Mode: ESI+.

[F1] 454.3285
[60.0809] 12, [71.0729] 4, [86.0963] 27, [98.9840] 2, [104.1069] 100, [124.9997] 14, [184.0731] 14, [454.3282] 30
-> Likely the lipid LPC O-14:0 (C22H48NO6P, [M+H]+). RT = 429 s.
Fragment ions: 454.3282 C22H49NO6P+ (precursor); 184.0731 C5H15NO4P+; 124.9997 C2H6O4P+; 104.1069 C5H14NO+; 86.0963 C5H12N+; 60.0809 C3H10N+

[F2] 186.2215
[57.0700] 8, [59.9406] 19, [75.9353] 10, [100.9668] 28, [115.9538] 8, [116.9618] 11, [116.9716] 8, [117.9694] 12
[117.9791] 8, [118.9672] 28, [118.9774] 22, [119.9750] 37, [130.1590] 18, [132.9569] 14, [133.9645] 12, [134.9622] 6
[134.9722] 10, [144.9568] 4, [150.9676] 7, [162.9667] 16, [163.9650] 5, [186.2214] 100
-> The ion is C12H28N+. Much of the strong signal is not assigned to this ion. RT = 429 s

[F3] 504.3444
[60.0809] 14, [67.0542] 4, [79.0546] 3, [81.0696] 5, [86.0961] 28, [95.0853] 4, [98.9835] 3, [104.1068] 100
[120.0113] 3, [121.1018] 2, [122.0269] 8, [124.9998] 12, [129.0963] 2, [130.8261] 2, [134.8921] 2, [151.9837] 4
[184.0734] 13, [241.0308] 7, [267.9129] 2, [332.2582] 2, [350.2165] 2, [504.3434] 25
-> Ion C26H51NO6P+, likely [M+H]+ of C26H50NO6P; structure open. Likely class: Glycerophospholipids. RT = 429 s.
Fragment ions: 504.3434 C26H51NO6P+ (precursor); 184.0734 C5H15NO4P+; 124.9998 C2H6O4P+; 104.1068 C5H14NO+; 86.0961 C5H12N+; 81.0696 C6H9+; 60.0809 C3H10N+

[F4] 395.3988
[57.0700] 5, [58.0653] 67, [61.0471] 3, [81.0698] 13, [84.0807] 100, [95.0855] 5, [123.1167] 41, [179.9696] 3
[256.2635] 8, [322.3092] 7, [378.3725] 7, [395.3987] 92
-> [M+H]+ of C25H50N2O; probably N-(2,2,6,6-tetramethylpiperidin-4-yl)hexadecanamide, CCCCCCCCCCCCCCCC(=O)NC1CC(C)(C)NC(C)(C)C1 or a near isomer. Likely class: Fatty Acyls. RT = 431 s.
Fragment ions: 395.3987 C25H51N2O+ (precursor); 378.3725 C25H48NO+ (loss of NH3); 322.3092 C21H40NO+ (loss of C4H11N); 256.2635 C16H34NO+ (loss of C9H17N); 123.1167 C9H15+; 95.0855 C7H11+; 84.0807 C5H10N+; 81.0698 C6H9+; 58.0653 C3H8N+; 57.0700 C4H9+
Ranked candidates for C25H50N2O [M+H]+: N-(2,2,6,6-tetramethylpiperidin-4-yl)hexadecanamide, CCCCCCCCCCCCCCCC(=O)NC1CC(C)(C)NC(C)(C)C1 0.71; something else 0.29

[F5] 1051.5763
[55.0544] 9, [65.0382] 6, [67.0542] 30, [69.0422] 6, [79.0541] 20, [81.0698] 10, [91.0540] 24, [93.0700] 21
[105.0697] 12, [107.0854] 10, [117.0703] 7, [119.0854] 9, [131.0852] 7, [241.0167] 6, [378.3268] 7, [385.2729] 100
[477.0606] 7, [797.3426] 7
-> Tentative composition C54H89N2O14P2+. Likely class: Glycerophospholipids. RT = 432 s.
Fragment ions: 797.3426 C39H59O13P2+; 131.0852 C10H11+; 119.0854 C9H11+; 117.0703 C9H9+; 107.0854 C8H11+; 105.0697 C8H9+; 93.0700 C7H9+; 91.0540 C7H7+; 81.0698 C6H9+; 79.0541 C6H7+; 67.0542 C5H7+; 65.0382 C5H5+; 55.0544 C4H7+

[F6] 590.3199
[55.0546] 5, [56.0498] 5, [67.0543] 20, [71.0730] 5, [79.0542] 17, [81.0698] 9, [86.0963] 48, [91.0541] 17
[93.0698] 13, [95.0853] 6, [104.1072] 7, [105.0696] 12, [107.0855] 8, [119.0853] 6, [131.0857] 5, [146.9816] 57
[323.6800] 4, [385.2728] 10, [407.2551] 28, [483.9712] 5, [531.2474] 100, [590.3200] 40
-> Tentatively the lipid LPC 22:6 (C30H50NO7P, [M+Na]+). RT = 433 s.
Fragment ions: 590.3200 C30H50NNaO7P+ (precursor); 531.2474 C27H41NaO7P+ (loss of C3H9N); 385.2728 C25H37O3+; 146.9816 C2H5NaO4P+; 131.0857 C10H11+; 119.0853 C9H11+; 107.0855 C8H11+; 105.0696 C8H9+; 104.1072 C5H14NO+; 95.0853 C7H11+; 93.0698 C7H9+; 91.0541 C7H7+; 86.0963 C5H12N+; 81.0698 C6H9+; 79.0542 C6H7+; 67.0543 C5H7+; 56.0498 C3H6N+; 55.0546 C4H7+

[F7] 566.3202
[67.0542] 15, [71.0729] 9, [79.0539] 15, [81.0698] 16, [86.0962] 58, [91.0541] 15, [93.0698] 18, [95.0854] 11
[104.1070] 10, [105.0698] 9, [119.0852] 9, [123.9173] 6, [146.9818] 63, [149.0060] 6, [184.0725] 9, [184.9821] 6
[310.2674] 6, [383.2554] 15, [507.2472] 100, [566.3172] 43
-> Ion C28H50NNaO7P+, likely [M+Na]+ of C28H50NO7P; structure open. Likely class: Glycerophospholipids. RT = 435 s.
Fragment ions: 566.3172 C28H50NNaO7P+ (precursor); 507.2472 C25H41NaO7P+ (loss of C3H9N); 184.9821 CH7NaO7P+; 146.9818 C2H5NaO4P+; 119.0852 C9H11+; 105.0698 C8H9+; 104.1070 C5H14NO+; 95.0854 C7H11+; 93.0698 C7H9+; 91.0541 C7H7+; 86.0962 C5H12N+; 81.0698 C6H9+; 79.0539 C6H7+; 67.0542 C5H7+

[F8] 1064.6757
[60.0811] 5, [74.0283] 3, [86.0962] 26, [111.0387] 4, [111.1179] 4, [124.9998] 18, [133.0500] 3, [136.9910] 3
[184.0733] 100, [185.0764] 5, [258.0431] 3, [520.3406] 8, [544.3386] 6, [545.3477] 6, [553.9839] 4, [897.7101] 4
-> Fragments with one fitting formula: 86.0962 C5H12N+, 60.0811 C3H10N+. RT = 435 s

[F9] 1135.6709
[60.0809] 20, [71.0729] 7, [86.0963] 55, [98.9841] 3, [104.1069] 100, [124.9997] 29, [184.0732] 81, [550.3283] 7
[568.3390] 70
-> Tentative composition C60H101N2O14P2+. Likely class: Glycerophospholipids. RT = 437 s.
Fragment ions: 184.0732 C5H15NO4P+; 124.9997 C2H6O4P+; 104.1069 C5H14NO+; 86.0963 C5H12N+; 60.0809 C3H10N+

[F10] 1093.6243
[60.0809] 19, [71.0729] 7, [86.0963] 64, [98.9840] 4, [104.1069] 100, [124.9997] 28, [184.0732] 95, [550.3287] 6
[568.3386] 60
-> Fragments with one fitting formula: 104.1069 C5H14NO+, 86.0963 C5H12N+, 60.0809 C3H10N+. RT = 437 s

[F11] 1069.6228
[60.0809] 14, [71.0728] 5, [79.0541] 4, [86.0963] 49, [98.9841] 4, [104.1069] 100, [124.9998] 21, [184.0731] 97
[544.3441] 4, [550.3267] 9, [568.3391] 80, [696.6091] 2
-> Fragments with one fitting formula: 104.1069 C5H14NO+, 86.0963 C5H12N+, 60.0809 C3H10N+. RT = 439 s

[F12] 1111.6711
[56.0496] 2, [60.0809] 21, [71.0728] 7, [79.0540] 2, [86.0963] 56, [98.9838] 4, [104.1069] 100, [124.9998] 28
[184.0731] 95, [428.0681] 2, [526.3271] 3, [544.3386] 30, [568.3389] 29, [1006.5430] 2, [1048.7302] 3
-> Fragments with one fitting formula: 104.1069 C5H14NO+, 86.0963 C5H12N+, 60.0809 C3H10N+. RT = 439 s

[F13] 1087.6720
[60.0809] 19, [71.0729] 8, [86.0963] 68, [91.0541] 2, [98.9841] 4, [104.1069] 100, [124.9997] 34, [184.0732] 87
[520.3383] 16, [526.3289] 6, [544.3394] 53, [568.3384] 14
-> Tentative composition C56H101N2O14P2+. RT = 440 s.
Fragment ions: 184.0732 C5H15NO4P+; 124.9997 C2H6O4P+; 104.1069 C5H14NO+; 86.0963 C5H12N+; 60.0809 C3H10N+

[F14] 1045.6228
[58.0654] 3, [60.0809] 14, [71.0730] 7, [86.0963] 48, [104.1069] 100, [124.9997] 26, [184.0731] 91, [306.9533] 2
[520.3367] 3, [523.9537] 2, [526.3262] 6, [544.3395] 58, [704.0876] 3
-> Fragments with one fitting formula: 104.1069 C5H14NO+, 86.0963 C5H12N+, 60.0809 C3H10N+. RT = 440 s

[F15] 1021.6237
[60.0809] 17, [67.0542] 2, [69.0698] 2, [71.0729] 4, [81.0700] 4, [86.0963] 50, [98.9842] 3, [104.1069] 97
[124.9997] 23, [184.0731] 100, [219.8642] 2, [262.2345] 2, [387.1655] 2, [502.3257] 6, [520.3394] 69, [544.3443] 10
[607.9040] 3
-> Fragments with one fitting formula: 104.1069 C5H14NO+, 86.0963 C5H12N+, 60.0809 C3H10N+. RT = 440 s

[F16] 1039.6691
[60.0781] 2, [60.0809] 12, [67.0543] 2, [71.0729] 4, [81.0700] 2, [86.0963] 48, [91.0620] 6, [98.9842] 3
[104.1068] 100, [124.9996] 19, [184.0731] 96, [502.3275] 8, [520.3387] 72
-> Tentative composition C52H101N2O14P2+. RT = 441 s.
Fragment ions: 502.3275 C26H49NO6P+; 184.0731 C5H15NO4P+; 124.9996 C2H6O4P+; 104.1068 C5H14NO+; 86.0963 C5H12N+; 60.0809 C3H10N+

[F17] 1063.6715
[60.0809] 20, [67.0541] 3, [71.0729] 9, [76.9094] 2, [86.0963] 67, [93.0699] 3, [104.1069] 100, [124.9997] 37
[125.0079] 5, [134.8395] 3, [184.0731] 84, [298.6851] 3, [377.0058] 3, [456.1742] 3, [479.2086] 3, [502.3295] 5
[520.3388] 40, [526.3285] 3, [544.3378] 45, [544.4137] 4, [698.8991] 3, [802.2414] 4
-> Tentatively the lipid LPC 19:3 (C27H50NO7P, [2M+H]+). This ion alone may not settle the call. RT = 441 s.
Fragment ions: 184.0731 C5H15NO4P+; 125.0079 C2H5O6+; 124.9997 C2H6O4P+; 104.1069 C5H14NO+; 86.0963 C5H12N+; 60.0809 C3H10N+

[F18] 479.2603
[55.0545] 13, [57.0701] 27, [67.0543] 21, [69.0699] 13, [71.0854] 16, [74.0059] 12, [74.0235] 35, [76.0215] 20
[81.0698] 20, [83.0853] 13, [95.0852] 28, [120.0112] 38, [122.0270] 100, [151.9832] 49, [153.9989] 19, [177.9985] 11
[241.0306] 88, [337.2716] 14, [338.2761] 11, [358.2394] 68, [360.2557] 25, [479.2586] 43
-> [M+H]+ of C22H42N2O5S2; probably CCCCCCCCCCCCCCCC(=O)NC(CSSCC(N)C(=O)O)C(=O)O or a near isomer. Likely class: Carboxylic acids and derivatives. RT = 442 s.
Fragment ions: 479.2586 C22H43N2O5S2+ (precursor); 360.2557 C19H38NO3S+ (loss of C3H5NO2S); 358.2394 C19H36NO3S+ (loss of C3H7NO2S); 177.9985 C5H8NO2S2+; 153.9989 C3H8NO2S2+; 151.9832 C3H6NO2S2+; 122.0270 C3H8NO2S+; 120.0112 C3H6NO2S+; 95.0852 C7H11+; 83.0853 C6H11+; 81.0698 C6H9+; 76.0215 C2H6NS+; 74.0235 C2H4NO2+; 74.0059 C2H4NS+; 71.0854 C5H11+; 69.0699 C5H9+; 67.0543 C5H7+; 57.0701 C4H9+; 55.0545 C4H7+
Ranked candidates for C22H42N2O5S2 [M+H]+: CCCCCCCCCCCCCCCC(=O)NC(CSSCC(N)C(=O)O)C(=O)O 0.74; something else 0.26

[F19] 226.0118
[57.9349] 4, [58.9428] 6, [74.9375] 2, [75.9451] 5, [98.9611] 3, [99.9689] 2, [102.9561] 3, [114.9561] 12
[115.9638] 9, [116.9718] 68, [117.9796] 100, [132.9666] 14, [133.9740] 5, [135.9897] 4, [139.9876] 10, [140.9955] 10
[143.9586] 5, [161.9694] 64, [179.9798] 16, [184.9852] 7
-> Reads as inorganic or metal-containing ion. RT = 442 s

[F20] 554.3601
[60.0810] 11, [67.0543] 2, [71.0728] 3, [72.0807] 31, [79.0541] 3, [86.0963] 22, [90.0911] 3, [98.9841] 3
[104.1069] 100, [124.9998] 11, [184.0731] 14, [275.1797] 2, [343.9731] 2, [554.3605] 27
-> Tentative composition C30H53NO6P+. Likely class: Glycerophospholipids. RT = 443 s.
Fragment ions: 554.3605 C30H53NO6P+ (precursor); 184.0731 C5H15NO4P+; 124.9998 C2H6O4P+; 104.1069 C5H14NO+; 86.0963 C5H12N+; 72.0807 C4H10N+; 60.0810 C3H10N+

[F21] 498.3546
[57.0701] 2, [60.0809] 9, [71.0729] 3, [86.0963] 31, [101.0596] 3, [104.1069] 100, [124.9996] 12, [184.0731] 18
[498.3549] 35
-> Ion C24H53NO7P+, likely [M+H]+ of C24H52NO7P; structure open. Likely class: Glycerophospholipids. RT = 444 s.
Fragment ions: 498.3549 C24H53NO7P+ (precursor); 184.0731 C5H15NO4P+; 124.9996 C2H6O4P+; 104.1069 C5H14NO+; 86.0963 C5H12N+; 60.0809 C3H10N+
Ranked candidates for C24H52NO7P [M+H]+: 1-O-(1-hydroxyhexadecyl)-glycero-3-phosphocholine, CCCCCCCCCCCCCCCC(O)OCC(O)COP(=O)([O-])OCC[N+](C)(C)C 0.30; CCCCCCCCCCCCCCC(O)COCC(O)COP(=O)([O-])OCC[N+](C)(C)C (in silico) 0.03; something else 0.67

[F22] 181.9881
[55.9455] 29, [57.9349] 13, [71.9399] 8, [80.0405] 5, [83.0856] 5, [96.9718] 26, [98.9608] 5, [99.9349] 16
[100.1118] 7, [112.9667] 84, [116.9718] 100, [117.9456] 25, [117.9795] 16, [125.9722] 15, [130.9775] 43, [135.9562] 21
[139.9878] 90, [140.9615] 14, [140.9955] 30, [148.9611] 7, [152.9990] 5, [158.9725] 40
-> Reads as inorganic or metal-containing ion. RT = 444 s

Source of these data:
Species: Mus musculus
Instrument: Q Exactive
Genotype: wild type
Extract: 70% methanol
Material: kidney
Dataset: BAAT knockout mouse metabolome
